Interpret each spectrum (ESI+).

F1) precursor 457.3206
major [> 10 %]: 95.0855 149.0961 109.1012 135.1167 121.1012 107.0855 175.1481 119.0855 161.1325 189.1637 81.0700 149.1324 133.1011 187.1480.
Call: Ranked ion formulas (unconfirmed): C31H41N2O+ 0.40. Low-mass fragments fit 161.1325 C12H17+, 149.1324 C11H17+, 135.1167 C10H15+, 133.1011 C10H13+, 121.1012 C9H13+, 119.0855 C9H11+, 109.1012 C8H13+, 107.0855 C8H11+, 95.0855 C7H11+, 81.0700 C6H9+. Elutes at 307 s.

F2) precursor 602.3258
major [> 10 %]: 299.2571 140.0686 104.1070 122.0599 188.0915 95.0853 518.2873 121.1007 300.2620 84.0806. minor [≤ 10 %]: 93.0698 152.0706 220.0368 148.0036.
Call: Low-mass fragments fit 121.1007 C9H13+, 104.1070 C5H14NO+, 95.0853 C7H11+, 93.0698 C7H9+, 84.0806 C5H10N+. Elutes at 295 s.

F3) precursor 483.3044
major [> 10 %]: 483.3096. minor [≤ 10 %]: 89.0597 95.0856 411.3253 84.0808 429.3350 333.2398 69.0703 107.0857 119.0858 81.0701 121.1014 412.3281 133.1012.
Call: Low-mass fragments fit 133.1012 C10H13+, 121.1014 C9H13+, 119.0858 C9H11+, 107.0857 C8H11+, 95.0856 C7H11+, 89.0597 C4H9O2+, 84.0808 C5H10N+, 81.0701 C6H9+, 69.0703 C5H9+. Elutes at 310 s.

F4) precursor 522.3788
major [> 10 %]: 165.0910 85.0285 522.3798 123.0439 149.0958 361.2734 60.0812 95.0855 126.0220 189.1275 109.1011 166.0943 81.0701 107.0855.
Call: Likely formula C30H51NO6 ([M+H]+, ion C30H52NO6+). Elutes at 296 s.
Peak assignments: 60.0812 C3H10N+; 81.0701 C6H9+; 85.0285 C4H5O2+; 95.0855 C7H11+; 107.0855 C8H11+; 109.1011 C8H13+; 123.0439 C7H7O2+; 149.0958 C10H13O+; 165.0910 C10H13O2+; 189.1275 C13H17O+; 361.2734 C23H37O3+; 522.3798 precursor
Chance of each structure for C30H51NO6 [M+H]+: 0.13 C[N+](C)(C)CC(CC(=O)[O-])OC(=O)CCCCCCCCCCCCCCCCc1cc(O)cc(O)c1 (in silico); 0.04 CC(CCCCCCCCCCCCCCc1cc(O)cc(O)c1)C(=O)OC(CC(=O)[O-])C[N+](C)(C)C (in silico); 0.83 something else

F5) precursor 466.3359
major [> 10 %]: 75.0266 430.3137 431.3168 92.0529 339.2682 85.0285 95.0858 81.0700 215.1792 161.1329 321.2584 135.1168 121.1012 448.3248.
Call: [M+H]+ of C27H47NO3S; a weak lead is CSCCNC(=O)CCC(C)C1CCC2C3CCC4CC(O)CCC4(C)C3CC(O)C12C or something close to it. Likely class: Steroids and steroid derivatives. Elutes at 303 s.
Peak assignments: 75.0266 C3H7S+; 81.0700 C6H9+; 85.0285 C4H5O2+; 92.0529 C3H10NS+; 95.0858 C7H11+; 121.1012 C9H13+; 135.1168 C10H15+; 161.1329 C12H17+; 215.1792 C16H23+; 321.2584 C24H33+; 339.2682 C24H35O+; 430.3137 C27H44NOS+ (2 H2O lost); 448.3248 C27H46NO2S+ (H2O lost)
Chance of each structure for C27H47NO3S [M+H]+: 0.43 CSCCNC(=O)CCC(C)C1CCC2C3CCC4CC(O)CCC4(C)C3CC(O)C12C; 0.19 CSCCNC(=O)CCC(C)C1CCC2C3C(O)CC4CC(O)CCC4(C)C3CCC12C; 0.38 something else

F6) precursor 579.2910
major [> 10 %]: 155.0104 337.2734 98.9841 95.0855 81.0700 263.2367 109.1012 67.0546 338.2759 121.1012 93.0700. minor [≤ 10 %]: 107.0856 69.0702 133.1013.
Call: Ion formula probably C27H48O11P+. Likely class: Glycerophospholipids. Elutes at 302 s.
Peak assignments: 67.0546 C5H7+; 69.0702 C5H9+; 81.0700 C6H9+; 93.0700 C7H9+; 95.0855 C7H11+; 98.9841 H4O4P+; 107.0856 C8H11+; 109.1012 C8H13+; 121.1012 C9H13+; 133.1013 C10H13+; 155.0104 C3H8O5P+; 263.2367 C18H31O+; 337.2734 C21H37O3+

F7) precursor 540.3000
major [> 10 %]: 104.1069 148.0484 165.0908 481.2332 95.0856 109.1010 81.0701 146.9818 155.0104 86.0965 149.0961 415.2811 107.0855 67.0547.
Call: Low-mass fragments fit 109.1010 C8H13+, 107.0855 C8H11+, 104.1069 C5H14NO+, 95.0856 C7H11+, 86.0965 C5H12N+, 81.0701 C6H9+, 67.0547 C5H7+. Elutes at 296 s.

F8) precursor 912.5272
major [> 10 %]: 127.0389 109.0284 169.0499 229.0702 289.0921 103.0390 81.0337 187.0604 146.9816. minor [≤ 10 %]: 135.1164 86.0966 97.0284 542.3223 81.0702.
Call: Likely formula C47H74O16 ([M+NH4]+, ion C47H78NO16+). Elutes at 301 s.
Peak assignments: 81.0337 C5H5O+; 81.0702 C6H9+; 97.0284 C5H5O2+; 103.0390 C4H7O3+; 109.0284 C6H5O2+; 127.0389 C6H7O3+; 135.1164 C10H15+; 169.0499 C8H9O4+; 187.0604 C8H11O5+; 229.0702 C10H13O6+; 289.0921 C12H17O8+

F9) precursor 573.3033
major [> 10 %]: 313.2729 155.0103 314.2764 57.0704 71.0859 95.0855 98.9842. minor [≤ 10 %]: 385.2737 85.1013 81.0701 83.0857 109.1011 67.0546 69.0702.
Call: Likely the lipid LPI 16:0 (C25H49O12P, [M+H]+). Elutes at 310 s.
Peak assignments: 57.0704 C4H9+; 67.0546 C5H7+; 69.0702 C5H9+; 71.0859 C5H11+; 81.0701 C6H9+; 83.0857 C6H11+; 85.1013 C6H13+; 95.0855 C7H11+; 98.9842 H4O4P+; 109.1011 C8H13+; 155.0103 C3H8O5P+; 313.2729 C19H37O3+

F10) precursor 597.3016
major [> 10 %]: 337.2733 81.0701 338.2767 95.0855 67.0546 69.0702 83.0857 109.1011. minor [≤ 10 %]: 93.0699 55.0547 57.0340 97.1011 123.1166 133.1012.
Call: A weak lead: LPI 18:2, C27H49O12P, [M+H]+. Elutes at 298 s.
Peak assignments: 55.0547 C4H7+; 57.0340 C3H5O+; 67.0546 C5H7+; 69.0702 C5H9+; 81.0701 C6H9+; 83.0857 C6H11+; 93.0699 C7H9+; 95.0855 C7H11+; 97.1011 C7H13+; 109.1011 C8H13+; 123.1166 C9H15+; 133.1012 C10H13+; 337.2733 C21H37O3+

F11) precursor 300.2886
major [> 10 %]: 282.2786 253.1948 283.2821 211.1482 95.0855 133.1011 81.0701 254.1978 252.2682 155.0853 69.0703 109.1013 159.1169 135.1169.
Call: Likely formula C18H37NO2 ([M+H]+, ion C18H38NO2+). Elutes at 301 s.
Peak assignments: 69.0703 C5H9+; 81.0701 C6H9+; 95.0855 C7H11+; 109.1013 C8H13+; 133.1011 C10H13+; 135.1169 C10H15+; 252.2682 C17H34N+ (CH4O2 lost); 282.2786 C18H36NO+ (H2O lost)
Chance of each structure for C18H37NO2 [M+H]+: 0.08 6-dodecyl-2-(hydroxymethyl)piperidin-3-ol, CCCCCCCCCCCCC1CCC(O)C(CO)N1; 0.05 5-dodecyl-2-(hydroxymethyl)piperidin-3-ol, CCCCCCCCCCCCC1CNC(CO)C(O)C1; 0.04 1-[(2S,3R)-3-(hydroxymethyl)aziridin-2-yl]pentadecan-1-ol, CCCCCCCCCCCCCCC(O)C1NC1CO; 0.83 something else

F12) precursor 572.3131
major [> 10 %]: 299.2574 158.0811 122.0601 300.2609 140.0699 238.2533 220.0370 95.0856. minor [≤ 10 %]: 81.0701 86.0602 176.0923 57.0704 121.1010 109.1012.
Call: Low-mass fragments fit 121.1010 C9H13+, 109.1012 C8H13+, 95.0856 C7H11+, 86.0602 C4H8NO+, 81.0701 C6H9+, 57.0704 C4H9+. Elutes at 294 s.

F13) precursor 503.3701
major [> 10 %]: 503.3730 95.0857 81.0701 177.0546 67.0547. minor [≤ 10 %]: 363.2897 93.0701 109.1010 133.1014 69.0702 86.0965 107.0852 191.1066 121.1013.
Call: Low-mass fragments fit 133.1014 C10H13+, 121.1013 C9H13+, 109.1010 C8H13+, 107.0852 C8H11+, 95.0857 C7H11+, 93.0701 C7H9+, 86.0965 C5H12N+, 81.0701 C6H9+, 69.0702 C5H9+, 67.0547 C5H7+. Elutes at 304 s.

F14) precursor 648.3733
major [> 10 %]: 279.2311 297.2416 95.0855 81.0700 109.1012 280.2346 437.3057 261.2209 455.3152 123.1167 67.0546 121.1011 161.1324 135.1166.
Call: Low-mass fragments fit 161.1324 C12H17+, 135.1166 C10H15+, 123.1167 C9H15+, 121.1011 C9H13+, 109.1012 C8H13+, 95.0855 C7H11+, 81.0700 C6H9+, 67.0546 C5H7+. Elutes at 297 s.

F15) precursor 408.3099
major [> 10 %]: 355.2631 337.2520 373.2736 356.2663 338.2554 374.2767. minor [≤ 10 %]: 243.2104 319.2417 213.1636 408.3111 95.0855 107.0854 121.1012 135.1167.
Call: [M+NH4]+ of C24H38O4; a weak lead is 7alpha-hydroxy-3-oxo-5beta-cholan-24-oate, CC(CCC(=O)O)C1CCC2C3C(O)CC4CC(=O)CCC4(C)C3CCC12C or something close to it. Likely class: Steroids and steroid derivatives. Elutes at 298 s.
Peak assignments: 95.0855 C7H11+; 107.0854 C8H11+; 121.1012 C9H13+; 135.1167 C10H15+; 213.1636 C16H21+; 243.2104 C18H27+; 319.2417 C24H31+ (H11NO4 lost); 337.2520 C24H33O+ (H9NO3 lost); 355.2631 C24H35O2+ (2 H2O + NH3 lost); 373.2736 C24H37O3+ (H2O + NH3 lost); 408.3111 precursor
Chance of each structure for C24H38O4 [M+NH4]+: 0.30 Apocholic acid, CC(CCC(=O)O)C1CCC2=C3CCC4CC(O)CCC4(C)C3CC(O)C21C; 0.12 7alpha-hydroxy-3-oxo-5beta-cholan-24-oate, CC(CCC(=O)O)C1CCC2C3C(O)CC4CC(=O)CCC4(C)C3CCC12C; 0.58 something else

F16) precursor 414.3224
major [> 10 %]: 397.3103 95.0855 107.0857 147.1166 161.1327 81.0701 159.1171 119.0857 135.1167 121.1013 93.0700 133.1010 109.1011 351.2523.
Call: Ion formula probably C23H44NO5+. Elutes at 303 s.
Peak assignments: 81.0701 C6H9+; 93.0700 C7H9+; 95.0855 C7H11+; 107.0857 C8H11+; 109.1011 C8H13+; 119.0857 C9H11+; 121.1013 C9H13+; 133.1010 C10H13+; 135.1167 C10H15+; 147.1166 C11H15+; 159.1171 C12H15+; 161.1327 C12H17+; 351.2523 C21H35O4+ (C2H9NO lost)

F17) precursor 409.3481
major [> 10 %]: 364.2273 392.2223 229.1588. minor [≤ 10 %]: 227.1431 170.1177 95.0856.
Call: Ion formula probably C29H45O+. A better scan would help confirm this. Some main peaks are unassigned, so the spectrum may be mixed. Elutes at 305 s.

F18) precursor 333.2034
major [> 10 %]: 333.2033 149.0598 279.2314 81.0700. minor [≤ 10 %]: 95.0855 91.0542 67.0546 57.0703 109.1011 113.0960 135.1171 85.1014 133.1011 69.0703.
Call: Ion formula probably C18H30NaO4+. Elutes at 300 s.
Peak assignments: 57.0703 C4H9+; 67.0546 C5H7+; 69.0703 C5H9+; 81.0700 C6H9+; 85.1014 C6H13+; 91.0542 C7H7+; 95.0855 C7H11+; 109.1011 C8H13+; 113.0960 C7H13O+; 133.1011 C10H13+; 135.1171 C10H15+; 149.0598 C9H9O2+; 333.2033 precursor

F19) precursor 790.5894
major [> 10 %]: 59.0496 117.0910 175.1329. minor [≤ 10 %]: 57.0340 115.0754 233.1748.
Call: [M+NH4]+ of C39H80O14, probably CC(O)COC(C)COC(C)COC(C)COC(C)COC(C)COC(C)COC(C)COC(C)COC(C)COC(C)COC(C)COC(C)CO. Likely class: Organooxygen compounds. Elutes at 309 s.
Peak assignments: 57.0340 C3H5O+; 59.0496 C3H7O+; 115.0754 C6H11O2+; 117.0910 C6H13O2+; 175.1329 C9H19O3+; 233.1748 C12H25O4+
Chance of each structure for C39H80O14 [M+NH4]+: 0.77 CC(O)COC(C)COC(C)COC(C)COC(C)COC(C)COC(C)COC(C)COC(C)COC(C)COC(C)COC(C)COC(C)CO; 0.23 something else

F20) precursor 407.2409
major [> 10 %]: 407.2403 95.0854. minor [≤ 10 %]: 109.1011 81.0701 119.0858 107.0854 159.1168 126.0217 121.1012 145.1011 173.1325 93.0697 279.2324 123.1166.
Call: Likely formula C21H36O6 ([M+Na]+, ion C21H36NaO6+). Elutes at 295 s.
Peak assignments: 81.0701 C6H9+; 93.0697 C7H9+; 95.0854 C7H11+; 107.0854 C8H11+; 109.1011 C8H13+; 119.0858 C9H11+; 121.1012 C9H13+; 123.1166 C9H15+; 145.1011 C11H13+; 159.1168 C12H15+; 173.1325 C13H17+; 279.2324 C18H31O2+; 407.2403 precursor

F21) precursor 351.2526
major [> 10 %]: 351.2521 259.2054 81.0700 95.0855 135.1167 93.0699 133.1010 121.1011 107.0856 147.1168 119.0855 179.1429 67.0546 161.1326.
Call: A weak lead: MG 18:4, C21H34O4, [M+H]+. Elutes at 303 s.
Peak assignments: 67.0546 C5H7+; 81.0700 C6H9+; 93.0699 C7H9+; 95.0855 C7H11+; 107.0856 C8H11+; 119.0855 C9H11+; 121.1011 C9H13+; 133.1010 C10H13+; 135.1167 C10H15+; 147.1168 C11H15+; 161.1326 C12H17+; 179.1429 C12H19O+; 259.2054 C18H27O+ (C3H8O3 lost); 351.2521 precursor

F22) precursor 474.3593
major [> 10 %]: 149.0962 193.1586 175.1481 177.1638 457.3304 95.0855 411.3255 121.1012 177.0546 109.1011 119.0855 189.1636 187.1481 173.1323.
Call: Likely formula C29H44O4 ([M+NH4]+, ion C29H48NO4+). A better scan would help confirm this. Elutes at 306 s.
Peak assignments: 95.0855 C7H11+; 109.1011 C8H13+; 119.0855 C9H11+; 121.1012 C9H13+; 149.0962 C10H13O+; 173.1323 C13H17+; 175.1481 C13H19+; 177.0546 C10H9O3+; 177.1638 C13H21+; 187.1481 C14H19+; 189.1636 C14H21+; 193.1586 C13H21O+; 411.3255 C28H43O2+ (CH5NO2 lost); 457.3304 C29H45O4+ (NH3 lost)
Chance of each structure for C29H44O4 [M+NH4]+: 0.05 CC(C)=CCCC1=C2C(CC3(C)C2CC(O)C2C4(C)CCC(O)C(C)C4CCC23C)OC1=O; 0.03 30-Norhederagenin, C=C1CCC2(C(=O)O)CCC3(C)C(=CCC4C5(C)CCC(O)C(C)(CO)C5CCC43C)C2C1; 0.03 CC1CCCC2(C(=O)O)CCC3(C)C(=CCC4C5(C)CC(=O)C(O)C(C)(C)C5CCC43C)C12; 0.89 something else

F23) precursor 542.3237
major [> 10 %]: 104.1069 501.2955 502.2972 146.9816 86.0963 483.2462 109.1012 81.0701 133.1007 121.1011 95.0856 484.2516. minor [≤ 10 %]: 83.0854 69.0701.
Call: Ion formula probably C28H49NO7P+. A better scan would help confirm this. Elutes at 307 s.
Peak assignments: 69.0701 C5H9+; 81.0701 C6H9+; 83.0854 C6H11+; 86.0963 C5H12N+; 95.0856 C7H11+; 104.1069 C5H14NO+; 109.1012 C8H13+; 121.1011 C9H13+; 133.1007 C10H13+; 501.2955 C26H46O7P+ (C2H3N lost)

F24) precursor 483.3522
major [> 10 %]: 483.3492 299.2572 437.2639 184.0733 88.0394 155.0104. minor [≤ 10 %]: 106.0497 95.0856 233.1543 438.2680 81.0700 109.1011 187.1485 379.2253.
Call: Low-mass fragments fit 109.1011 C8H13+, 106.0497 C3H8NO3+, 95.0856 C7H11+, 88.0394 C3H6NO2+, 81.0700 C6H9+. Elutes at 297 s.

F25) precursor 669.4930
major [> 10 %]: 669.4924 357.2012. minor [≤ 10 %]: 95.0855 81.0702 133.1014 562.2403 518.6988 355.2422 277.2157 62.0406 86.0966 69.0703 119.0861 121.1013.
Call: Low-mass fragments fit 133.1014 C10H13+, 121.1013 C9H13+, 119.0861 C9H11+, 95.0855 C7H11+, 86.0966 C5H12N+, 81.0702 C6H9+, 69.0703 C5H9+. Elutes at 295 s.

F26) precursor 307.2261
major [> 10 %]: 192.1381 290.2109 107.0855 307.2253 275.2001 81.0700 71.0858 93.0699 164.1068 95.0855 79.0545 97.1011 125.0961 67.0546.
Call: Composition C19H31O3+; not identified further. Elutes at 306 s.
Peak assignments: 67.0546 C5H7+; 71.0858 C5H11+; 79.0545 C6H7+; 81.0700 C6H9+; 93.0699 C7H9+; 95.0855 C7H11+; 97.1011 C7H13+; 107.0855 C8H11+; 125.0961 C8H13O+; 275.2001 C18H27O2+ (CH4O lost); 307.2253 precursor

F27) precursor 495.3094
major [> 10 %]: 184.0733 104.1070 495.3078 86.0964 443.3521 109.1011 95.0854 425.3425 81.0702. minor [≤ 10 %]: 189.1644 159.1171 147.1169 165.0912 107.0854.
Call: Low-mass fragments fit 159.1171 C12H15+, 147.1169 C11H15+, 109.1011 C8H13+, 107.0854 C8H11+, 104.1070 C5H14NO+, 95.0854 C7H11+, 86.0964 C5H12N+, 81.0702 C6H9+. Elutes at 299 s.

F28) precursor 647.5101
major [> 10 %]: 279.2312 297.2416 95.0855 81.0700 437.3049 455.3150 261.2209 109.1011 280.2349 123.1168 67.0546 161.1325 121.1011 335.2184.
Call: Ion formula probably C36H71O9+. Another ion of the same compound would help confirm this. Elutes at 295 s.
Peak assignments: 67.0546 C5H7+; 81.0700 C6H9+; 95.0855 C7H11+; 109.1011 C8H13+; 121.1011 C9H13+; 123.1168 C9H15+; 161.1325 C12H17+; 261.2209 C18H29O+; 279.2312 C18H31O2+; 297.2416 C18H33O3+

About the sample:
Source: Mus musculus
Mass spectrometer: Q Exactive
Preparation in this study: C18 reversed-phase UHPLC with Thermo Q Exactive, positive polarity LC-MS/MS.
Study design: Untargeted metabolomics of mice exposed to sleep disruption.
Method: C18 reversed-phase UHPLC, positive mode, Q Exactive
Strain: C57BL/6N
Treatment: sleep disruption (group not specified)
Data set: ONR MouseStudy
Keywords: Sleep disruption
